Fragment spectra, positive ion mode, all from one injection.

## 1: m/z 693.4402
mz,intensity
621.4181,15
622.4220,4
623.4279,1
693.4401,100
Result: Best ion formula, uncertain: C33H66NaO13+. Another ion of the same compound would help confirm this. Confidence 0.75. RT 6.0 min.

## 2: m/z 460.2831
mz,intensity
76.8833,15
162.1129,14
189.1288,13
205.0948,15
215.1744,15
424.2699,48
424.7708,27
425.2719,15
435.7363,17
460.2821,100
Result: Low-mass fragments fit 162.1129 C7H16NO3+. RT 6.5 min.

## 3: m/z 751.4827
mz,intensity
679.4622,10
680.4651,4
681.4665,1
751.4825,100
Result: Best ion formula, uncertain: C36H72NaO14+. Another ion of the same compound would help confirm this. Confidence 0.78. RT 6.2 min.

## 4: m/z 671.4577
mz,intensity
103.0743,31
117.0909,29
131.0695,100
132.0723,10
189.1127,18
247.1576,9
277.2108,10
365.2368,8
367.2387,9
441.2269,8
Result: Best ion formula, uncertain: C33H67O13+. Confidence 0.59. RT 5.9 min.
Peak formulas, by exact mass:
- m/z 367.2387 C28H31+
- m/z 189.1127 C9H17O4+
- m/z 131.0695 C6H11O3+
- m/z 117.0909 C6H13O2+
- m/z 103.0743 C5H11O2+
Ranked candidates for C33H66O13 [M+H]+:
- CC(O)COC(C)COC(C)COC(C)COC(C)COC(C)COC(C)COC(C)COC(C)COC(C)COCCC(=O)O 39%
- other 61%

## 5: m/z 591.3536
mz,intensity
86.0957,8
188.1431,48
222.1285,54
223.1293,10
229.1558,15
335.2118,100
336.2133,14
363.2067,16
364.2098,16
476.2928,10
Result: Best ion formula, uncertain: C34H47N4O5+. Confidence 0.63. RT 6.3 min.
Peak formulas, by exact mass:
- m/z 364.2098 C20H30NO5+
- m/z 363.2067 C23H27N2O2+
- m/z 335.2118 C22H27N2O+
- m/z 229.1558 C14H19N3+•
- m/z 222.1285 C16H16N+
- m/z 188.1431 C13H18N+
- m/z 86.0957 C5H12N+

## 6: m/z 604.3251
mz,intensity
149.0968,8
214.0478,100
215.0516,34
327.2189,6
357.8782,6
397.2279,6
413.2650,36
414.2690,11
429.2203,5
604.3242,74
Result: C34H47NNaO7+; most likely C34H47NO7 as [M+Na]+. No structure assigned. Class: Steroids and steroid derivatives. Another ion of the same compound would help confirm this. Confidence 0.88. RT 6.2 min.

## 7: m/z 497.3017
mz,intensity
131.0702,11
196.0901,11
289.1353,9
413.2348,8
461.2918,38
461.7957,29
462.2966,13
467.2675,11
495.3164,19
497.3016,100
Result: Unknown. RT 6.3 min.

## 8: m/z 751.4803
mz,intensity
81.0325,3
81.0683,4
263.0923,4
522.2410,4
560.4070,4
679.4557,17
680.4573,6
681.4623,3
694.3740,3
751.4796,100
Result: Best ion formula, uncertain: C36H72NaO14+. Another ion of the same compound would help confirm this. RT 6.2 min.

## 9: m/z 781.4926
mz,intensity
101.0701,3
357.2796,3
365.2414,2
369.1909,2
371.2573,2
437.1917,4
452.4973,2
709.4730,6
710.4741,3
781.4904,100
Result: Low-mass fragments fit 101.0701 C4H9N2O+. RT 6.0 min.

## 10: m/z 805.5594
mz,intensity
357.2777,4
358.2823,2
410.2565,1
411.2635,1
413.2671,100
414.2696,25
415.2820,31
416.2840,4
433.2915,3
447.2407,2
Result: [M+Na]+ of C48H78O8; a weak lead is CC(CCC(=O)O)C1CCC2C3C(O)CC4CC(OC(=O)CCC(C)C5CCC6C7C(O)CC8CC(O)CCC8(C)C7CC(O)C56C)CCC4(C)C3CCC12C or something close to it. Another ion of the same compound would help confirm this. Confidence 0.51. RT 6.1 min.

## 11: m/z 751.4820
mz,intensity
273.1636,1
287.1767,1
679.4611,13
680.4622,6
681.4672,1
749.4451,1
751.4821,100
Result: Best ion formula, uncertain: C36H72NaO14+. Another ion of the same compound would help confirm this. Confidence 0.78. RT 6.2 min.
Peak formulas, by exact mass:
- m/z 751.4821 C36H72NaO14+ (precursor)
- m/z 273.1636 C21H21+

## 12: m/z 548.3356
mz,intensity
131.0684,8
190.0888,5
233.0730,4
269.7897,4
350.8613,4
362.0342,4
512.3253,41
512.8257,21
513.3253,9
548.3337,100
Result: Best ion formula, uncertain: C27H51NO8P+. RT 6.5 min.

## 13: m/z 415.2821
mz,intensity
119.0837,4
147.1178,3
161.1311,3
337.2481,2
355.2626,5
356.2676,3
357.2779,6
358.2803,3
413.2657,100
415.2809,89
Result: The ion is C24H40NaO4+. RT 6.1 min.

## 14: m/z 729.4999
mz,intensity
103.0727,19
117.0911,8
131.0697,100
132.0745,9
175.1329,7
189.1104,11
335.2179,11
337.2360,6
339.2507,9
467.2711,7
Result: Best ion formula, uncertain: C36H73O14+. Confidence 0.80. RT 6.2 min.
Peak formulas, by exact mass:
- m/z 339.2507 C20H35O4+
- m/z 337.2360 C20H33O4+
- m/z 189.1104 C9H17O4+
- m/z 175.1329 C9H19O3+
- m/z 131.0697 C6H11O3+
- m/z 117.0911 C6H13O2+
Ranked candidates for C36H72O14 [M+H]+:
- CC(O)COC(C)COC(C)COC(C)COC(C)COC(C)COC(C)COC(C)COC(C)COC(C)COC(C)COCCC(=O)O 23%
- other 77%

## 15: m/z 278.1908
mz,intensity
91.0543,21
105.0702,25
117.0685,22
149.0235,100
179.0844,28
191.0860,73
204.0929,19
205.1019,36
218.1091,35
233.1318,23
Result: The ion is C20H24N+. Class: Dibenzocycloheptenes. Confidence 1.00. RT 7.0 min.
Peak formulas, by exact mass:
- m/z 233.1318 C18H17+
- m/z 218.1091 C17H14+•
- m/z 205.1019 C16H13+
- m/z 204.0929 C16H12+•
- m/z 191.0860 C15H11+
- m/z 179.0844 C14H11+
- m/z 117.0685 C9H9+
- m/z 105.0702 C8H9+
- m/z 91.0543 C7H7+

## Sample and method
Species: Mus musculus
MS platform: maXis
Time: day of treatment: d4
Treatment: GOS in drinking water
Method: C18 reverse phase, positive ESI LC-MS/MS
Material: feces
Treatment stage: Treatment
MassIVE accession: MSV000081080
